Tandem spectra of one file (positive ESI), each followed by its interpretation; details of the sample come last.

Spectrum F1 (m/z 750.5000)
73.029 999 C3H5O2+
71.086 280 C5H11+
89.060 270 C4H9O2+
283.018 176 C7H9NO11+•
57.070 161 C4H9+
133.086 157 C6H13O3+
247.206 147 C17H27O+
291.231 136 C19H31O2+
125.098 135
95.085 135 C7H11+
121.066 125
93.071 123 C7H9+
87.045 122 C4H7O2+
97.102 119 C7H13+
85.102 114 C6H13+
83.086 114 C6H11+
81.071 105 C6H9+
227.131 96
111.082 95
491.345 86
55.055 84 C4H7+
109.102 84
107.086 83 C8H11+
67.055 83 C5H7+
147.082 79
121.103 78
149.098 77
123.082 73
165.092 69
119.086 68 C9H11+
189.114 68
205.109 41
69.071 40 C5H9+
145.103 40
95.050 39
135.118 39
Annotation?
Ion C38H72NO13+, likely [M+NH4]+ of C38H68O13; structure open. Likely class: Phenol ethers. A better scan would help confirm this. Estimated probability 0.78. Observed at 328 s.
Ranked candidates for C38H68O13 [M+NH4]+: CCCCCCCCCc1ccc(OCCOCCOCCOCCOCCOCCOCCOCCOCCOCCOCCC(=O)O)cc1 (0.09); CCCCCCCCCc1ccc(OCCOCCOCCOCCOCCOCCOCCOCCOCCOCCOCC(=O)OC)cc1 (0.07); CCCCCCCCCc1ccc(OCCOCCOCCOCCOCCOCCOCCOCCOCCOCCOCCOC=O)cc1 (in silico) (0.07); none of these (0.77)

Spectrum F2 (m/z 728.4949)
227.128 999 C12H19O4+
125.096 477 C8H13O+
189.112 390 C9H17O4+
97.101 343 C7H13+
523.363 277 C30H51O7+
95.085 243 C7H11+
81.070 233 C6H9+
397.222 220 C21H33O7+
279.231 210 C18H31O2+
415.233 200 C21H35O8+
83.085 195 C6H11+
107.085 184 C8H11+
109.101 171 C8H13+
67.055 150 C5H7+
228.131 141
183.138 128 C11H19O2+
69.070 127 C5H9+
93.070 127 C7H9+
121.101 120 C9H13+
135.118 111
245.138 110 C12H21O5+
153.091 103 C9H13O2+
171.102 98 C9H15O3+
71.086 94 C5H11+
524.367 92
57.070 86 C4H9+
55.055 86 C4H7+
79.055 86 C6H7+
135.081 85 C9H11O+
153.127 83 C10H17O+
123.117 78 C9H15+
133.101 74 C10H13+
123.080 72 C8H11O+
111.080 71 C7H11O+
447.345 67 C28H47O4+
119.086 63 C9H11+
Identity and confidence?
Ion formula probably C39H70NO11+. Observed at 331 s.

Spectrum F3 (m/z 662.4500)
73.029 999 C3H5O2+
89.060 367 C4H9O2+
71.086 270 C5H11+
133.086 206 C6H13O3+
291.231 168 C19H31O2+
85.101 163 C6H13+
57.070 162 C4H9+
121.065 144 C8H9O+
247.205 122 C17H27O+
95.085 103 C7H11+
662.447 98 C34H64NO11+ (precursor)
165.091 92 C10H13O2+
87.044 89 C4H7O2+
109.101 86 C8H13+
81.070 82 C6H9+
125.096 82 C8H13O+
227.128 74 C12H19O4+
147.081 73 C10H11O+
205.107 68 C9H17O5+
107.086 67 C8H11+
93.070 65 C7H9+
149.098 62
97.102 60 C7H13+
447.355 58
177.115 58
121.102 58
135.082 57
83.086 56 C6H11+
99.081 49 C6H11O+
163.114 48
67.055 48 C5H7+
119.087 48
69.071 47 C5H9+
292.240 47
55.055 43 C4H7+
123.118 43
Which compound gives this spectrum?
Ion C34H64NO11+, likely [M+NH4]+ of C34H60O11; structure open. Estimated probability 0.80. Observed at 329 s.

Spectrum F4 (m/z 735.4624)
735.463 999 C39H68NaO11+ (precursor)
211.094 494 C9H16NaO4+
125.096 480 C8H13O+
227.128 412 C12H19O4+
97.101 350 C7H13+
81.070 275 C6H9+
189.112 231 C9H17O4+
547.361 229
95.086 223 C7H11+
437.212 218 C21H34NaO8+
109.101 213 C8H13+
83.085 204 C6H11+
107.086 198 C8H11+
67.055 187 C5H7+
321.244 144 C20H33O3+
133.103 141
57.071 137 C4H9+
121.103 130
55.055 128 C4H7+
717.465 128
529.363 119
69.070 112 C5H9+
135.082 110
135.118 105
93.070 94 C7H9+
149.097 79 C10H13O+
147.118 68
123.118 66
184.075 63
89.060 62
447.355 57
119.086 55 C9H11+
111.118 50 C8H15+
161.099 47
85.065 46 C5H9O+
212.100 46
Identity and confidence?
Ion formula probably C39H68NaO11+. Observed at 329 s.

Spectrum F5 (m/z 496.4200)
89.060 999
133.086 648
71.086 545 C5H11+
57.070 501 C4H9+
85.101 420 C6H13+
283.174 226 C12H27O7+
479.395 169 C26H55O7+ (NH3 lost)
99.044 167 C5H7O2+
95.085 155 C7H11+
177.112 152
81.070 145 C6H9+
83.086 118 C6H11+
447.347 113
97.101 90 C7H13+
211.136 88
133.103 83
69.070 80 C5H9+
480.398 76
109.102 75
121.101 74 C9H13+
271.226 71 C16H31O3+
193.123 71 C12H17O2+
85.065 71 C5H9O+
95.049 70 C6H7O+
147.117 69 C11H15+
97.065 67 C6H9O+
93.070 66 C7H9+
107.086 66 C8H11+
135.117 61 C10H15+
175.114 60
111.118 59
209.120 59
109.066 56
123.118 52
134.091 52
67.055 51 C5H7+
Identity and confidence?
[M+NH4]+ of C26H54O7; a weak lead is 3,6,9,12,15,18-Hexaoxadotriacontan-1-ol, CCCCCCCCCCCCCCOCCOCCOCCOCCOCCOCCO or something close to it. Likely class: Organooxygen compounds. Estimated probability 0.64. Observed at 330 s.
Ranked candidates for C26H54O7 [M+NH4]+: 3,6,9,12,15,18-Hexaoxadotriacontan-1-ol, CCCCCCCCCCCCCCOCCOCCOCCOCCOCCOCCO (0.64); none of these (0.36)

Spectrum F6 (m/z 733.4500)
733.448 999 C39H66NaO11+ (precursor)
319.224 690 C18H32NaO3+
211.094 507 C9H16NaO4+
227.127 495 C12H19O4+
125.096 481 C8H13O+
545.346 401
97.101 359 C7H13+
437.214 308 C21H34NaO8+
189.112 264 C9H17O4+
95.085 239 C7H11+
109.101 232 C8H13+
83.086 189 C6H11+
107.086 180 C8H11+
81.070 179 C6H9+
67.054 153 C5H7+
320.227 139
546.361 128
71.086 117 C5H11+
69.071 109 C5H9+
93.071 107 C7H9+
121.102 105
79.055 105 C6H7+
57.071 95 C4H9+
153.093 92
55.055 91 C4H7+
135.118 88
89.060 85
97.066 83 C6H9O+
133.103 79
171.103 76
135.082 74
111.081 74 C7H11O+
228.134 45
184.075 45
119.087 44
547.372 43
Which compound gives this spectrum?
Ion formula probably C39H66NaO11+. Observed at 330 s.

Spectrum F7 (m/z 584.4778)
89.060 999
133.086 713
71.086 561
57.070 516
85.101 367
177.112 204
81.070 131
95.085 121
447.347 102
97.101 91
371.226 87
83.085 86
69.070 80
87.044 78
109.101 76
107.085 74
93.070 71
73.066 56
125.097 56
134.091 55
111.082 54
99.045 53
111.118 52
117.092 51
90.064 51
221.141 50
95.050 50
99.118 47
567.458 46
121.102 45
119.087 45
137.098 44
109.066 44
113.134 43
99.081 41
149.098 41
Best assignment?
Fragments with one fitting formula: 109.101 C8H13+, 107.085 C8H11+, 99.045 C5H7O2+, 97.101 C7H13+, 95.085 C7H11+, 95.050 C6H7O+, 93.070 C7H9+, 89.060 C4H9O2+, 87.044 C4H7O2+, 85.101 C6H13+, 83.085 C6H11+, 81.070 C6H9+, 73.066 C4H9O+, 71.086 C5H11+, 69.070 C5H9+, 57.070 C4H9+. Often a marker: 89.060 (polyethylene glycol unit); isomers are possible. Observed at 329 s.

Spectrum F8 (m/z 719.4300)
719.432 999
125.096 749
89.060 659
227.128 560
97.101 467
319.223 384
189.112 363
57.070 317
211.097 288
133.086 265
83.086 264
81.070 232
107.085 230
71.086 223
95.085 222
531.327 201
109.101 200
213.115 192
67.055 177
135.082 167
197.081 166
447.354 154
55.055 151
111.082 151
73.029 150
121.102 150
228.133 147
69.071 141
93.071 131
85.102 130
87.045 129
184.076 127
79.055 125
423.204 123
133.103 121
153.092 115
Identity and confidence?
Fragments with one fitting formula: 109.101 C8H13+, 107.085 C8H11+, 97.101 C7H13+, 95.085 C7H11+, 93.071 C7H9+, 89.060 C4H9O2+, 87.045 C4H7O2+, 85.102 C6H13+, 83.086 C6H11+, 81.070 C6H9+, 79.055 C6H7+, 73.029 C3H5O2+, 71.086 C5H11+, 69.071 C5H9+, 67.055 C5H7+, 57.070 C4H9+, 55.055 C4H7+. Often a marker: 89.060 (polyethylene glycol unit); isomers are possible. Observed at 329 s.

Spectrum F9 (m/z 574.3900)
73.029 999 C3H5O2+
89.060 562 C4H9O2+
133.086 394 C6H13O3+
71.086 360 C5H11+
121.065 263 C8H9O+
291.231 257 C19H31O2+
85.101 239 C6H13+
165.091 230 C10H13O2+
57.070 218 C4H9+
247.205 176 C17H27O+
403.233 125 C20H35O8+
125.096 106 C8H13O+
574.392 106 C30H56NO9+ (precursor)
147.081 103 C10H11O+
149.096 102 C10H13O+
95.085 92 C7H11+
81.070 90 C6H9+
87.044 90 C4H7O2+
177.112 84 C8H17O4+
209.117 80 C12H17O3+
107.085 75 C8H11+
135.080 70 C9H11O+
97.101 70 C7H13+
227.128 69 C12H19O4+
93.070 68 C7H9+
447.348 67 C28H47O4+
109.101 65 C8H13+
83.086 62 C6H11+
119.085 62 C9H11+
69.070 61 C5H9+
205.106 60 C9H17O5+
529.376 55 C29H53O8+ (CH3NO lost)
335.261 47
67.055 47 C5H7+
121.102 45 C9H13+
163.113 43
Which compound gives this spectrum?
[M+NH4]+ of C30H52O9; a weak lead is CCCCCCCCCc1ccc(OCCOCCOCCOCCOCCOCCOCCC(=O)O)cc1 or something close to it. Estimated probability 0.52. Observed at 329 s.
Ranked candidates for C30H52O9 [M+NH4]+: CCCCCCCCCc1ccc(OCCOCCOCCOCCOCCOCCOCCC(=O)O)cc1 (0.21); CCCCCCCCCc1ccc(OCCOCCOCCOCCOCCOCCOCCOC=O)cc1 (in silico) (0.05); none of these (0.74)

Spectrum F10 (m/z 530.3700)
233.114 999
73.029 883 C3H5O2+
89.060 686
71.086 442 C5H11+
121.065 434 C8H9O+
165.091 403 C10H13O2+
321.240 403
133.086 396
359.206 339 C18H31O7+
85.101 252 C6H13+
291.231 246 C19H31O2+
57.070 238 C4H9+
95.085 237 C7H11+
81.070 228 C6H9+
189.164 182 C14H21+
121.101 150 C9H13+
93.070 150 C7H9+
109.101 148 C8H13+
247.205 136 C17H27O+
83.086 127 C6H11+
97.101 126 C7H13+
135.117 125 C10H15+
107.086 117 C8H11+
69.070 116 C5H9+
485.348 105 C27H49O7+ (CH3NO lost)
177.115 103
319.223 103
119.085 102 C9H11+
447.347 100
209.117 99 C12H17O3+
133.103 98
147.081 98 C10H11O+
149.096 97 C10H13O+
191.180 94 C14H23+
234.118 90
360.216 86
What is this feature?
Ion C28H52NO8+, likely [M+NH4]+ of C28H48O8; structure open. A better scan would help confirm this. Estimated probability 0.74. Observed at 330 s.

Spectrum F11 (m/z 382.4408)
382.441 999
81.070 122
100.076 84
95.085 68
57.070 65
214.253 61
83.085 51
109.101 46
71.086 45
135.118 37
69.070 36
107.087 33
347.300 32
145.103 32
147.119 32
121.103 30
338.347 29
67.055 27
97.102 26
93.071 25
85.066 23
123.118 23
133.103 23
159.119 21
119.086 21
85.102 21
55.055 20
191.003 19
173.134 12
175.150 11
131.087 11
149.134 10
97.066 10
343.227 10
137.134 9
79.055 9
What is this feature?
Ion formula probably C26H56N+. Observed at 332 s.

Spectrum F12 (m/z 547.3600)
547.360 999 C30H52NaO7+ (precursor)
81.070 95 C6H9+
95.085 91 C7H11+
59.050 89 C3H7O+
109.102 77
71.086 71 C5H11+
57.071 67 C4H9+
69.071 65 C5H9+
121.102 59
125.098 58
89.060 57
321.245 55
83.086 54 C6H11+
97.102 51 C7H13+
107.087 50
93.071 49 C7H9+
119.087 49
99.082 45
67.055 42 C5H7+
249.112 40 C14H17O4+
123.118 40
447.353 39
153.092 38
105.070 34 C8H9+
99.045 24 C5H7O2+
95.050 24 C6H7O+
109.066 24
275.165 24 C17H23O3+
135.118 22
55.055 22 C4H7+
313.277 22
125.061 22 C7H9O2+
139.077 21
145.103 21
133.103 21
123.082 20
What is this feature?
Ion C30H52NaO7+, likely [M+Na]+ of C30H52O7; structure open. Estimated probability 0.74. Observed at 332 s.

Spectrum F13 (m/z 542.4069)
209.117 999 C12H17O3+
81.070 572 C6H9+
89.060 497
95.085 391 C7H11+
507.368 370 C30H51O6+ (H2O + NH3 lost)
109.101 356 C8H13+
167.107 350 C10H15O2+
357.277 344
191.106 318 C12H15O2+
133.086 273
149.098 262
57.070 261 C4H9+
99.044 243 C5H7O2+
97.101 226 C7H13+
71.086 219 C5H11+
107.085 208 C8H11+
125.096 208 C8H13O+
121.101 203 C9H13+
93.070 199 C7H9+
227.131 197 C15H17NO+•
83.085 184 C6H11+
119.086 180 C9H11+
97.065 169 C6H9O+
135.118 169
101.060 166 C5H9O2+
69.070 163 C5H9+
67.054 158 C5H7+
447.347 154 C28H47O4+ (C2H9NO3 lost)
123.081 150 C8H11O+
147.118 150
163.111 149 C11H15O+
95.050 140 C6H7O+
123.117 136 C9H15+
210.121 136
508.373 136
151.112 134 C10H15O+
Identity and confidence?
Ion formula probably C30H56NO7+. The call may need more than this one scan. Estimated probability 0.53. Observed at 332 s.

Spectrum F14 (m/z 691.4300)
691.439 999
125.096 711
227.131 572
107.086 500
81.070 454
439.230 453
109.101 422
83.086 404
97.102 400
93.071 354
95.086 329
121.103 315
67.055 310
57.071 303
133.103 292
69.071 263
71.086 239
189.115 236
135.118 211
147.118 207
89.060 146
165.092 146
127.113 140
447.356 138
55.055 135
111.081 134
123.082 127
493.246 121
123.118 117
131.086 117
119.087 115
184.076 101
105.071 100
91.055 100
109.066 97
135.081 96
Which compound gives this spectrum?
Fragments with one fitting formula: 165.092 C10H13O2+, 135.081 C9H11O+, 131.086 C10H11+, 125.096 C8H13O+, 123.118 C9H15+, 111.081 C7H11O+, 109.101 C8H13+, 107.086 C8H11+, 105.071 C8H9+, 97.102 C7H13+, 95.086 C7H11+, 93.071 C7H9+, 91.055 C7H7+, 89.060 C4H9O2+, 83.086 C6H11+, 81.070 C6H9+, 71.086 C5H11+, 69.071 C5H9+, 67.055 C5H7+, 57.071 C4H9+, 55.055 C4H7+. Often a marker: 89.060 (polyethylene glycol unit); isomers are possible. Observed at 332 s.

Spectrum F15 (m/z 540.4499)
89.060 999
133.086 648
71.086 486 C5H11+
57.070 440 C4H9+
209.117 398 C12H17O3+
85.101 339 C6H13+
81.070 234 C6H9+
177.112 189
95.085 163 C7H11+
191.107 149 C12H15O2+
109.101 147 C8H13+
93.070 137 C7H9+
167.107 135 C10H15O2+
507.369 131
83.086 129 C6H11+
107.086 123 C8H11+
69.070 122 C5H9+
125.098 121
149.096 120 C10H13O+
327.206 119
447.346 118
121.101 111 C9H13+
97.102 107 C7H13+
523.424 103
135.117 92 C10H15+
299.263 80
227.131 79
99.044 77 C5H7O2+
505.351 75
163.112 74 C11H15O+
147.119 70
101.061 69 C5H9O2+
109.066 67
95.049 66 C6H7O+
67.054 66 C5H7+
55.055 65 C4H7+
What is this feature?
Ion formula probably C28H62NO8+. A better scan would help confirm this. Estimated probability 0.60. Observed at 331 s.
Ranked candidates for C28H58O8 [M+NH4]+: CCCCCCCCCCCCCCOCCOCCOCCOCCOCCOCCOCCO (0.26); none of these (0.74)

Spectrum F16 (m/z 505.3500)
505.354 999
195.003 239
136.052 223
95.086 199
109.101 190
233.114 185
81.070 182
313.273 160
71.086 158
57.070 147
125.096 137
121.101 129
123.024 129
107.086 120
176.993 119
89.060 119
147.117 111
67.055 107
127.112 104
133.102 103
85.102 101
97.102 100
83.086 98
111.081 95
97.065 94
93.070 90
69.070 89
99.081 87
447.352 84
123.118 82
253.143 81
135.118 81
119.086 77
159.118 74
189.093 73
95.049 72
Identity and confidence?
Fragments with one fitting formula: 147.117 C11H15+, 135.118 C10H15+, 133.102 C10H13+, 127.112 C8H15O+, 125.096 C8H13O+, 121.101 C9H13+, 119.086 C9H11+, 111.081 C7H11O+, 109.101 C8H13+, 107.086 C8H11+, 99.081 C6H11O+, 97.102 C7H13+, 97.065 C6H9O+, 95.086 C7H11+, 95.049 C6H7O+, 93.070 C7H9+, 89.060 C4H9O2+, 85.102 C6H13+, 83.086 C6H11+, 81.070 C6H9+, 71.086 C5H11+, 69.070 C5H9+, 67.055 C5H7+, 57.070 C4H9+. Often a marker: 89.060 (polyethylene glycol unit); isomers are possible. Observed at 331 s.

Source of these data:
Organism: Homo sapiens
Mass spectrometer: Q Exactive
Preparation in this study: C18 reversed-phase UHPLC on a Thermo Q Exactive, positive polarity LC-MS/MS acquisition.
Method: C18 RP-UHPLC, positive mode, Q Exactive
Material: feces
Dataset: ONR HumanStudy
Tags: Sleep
Repository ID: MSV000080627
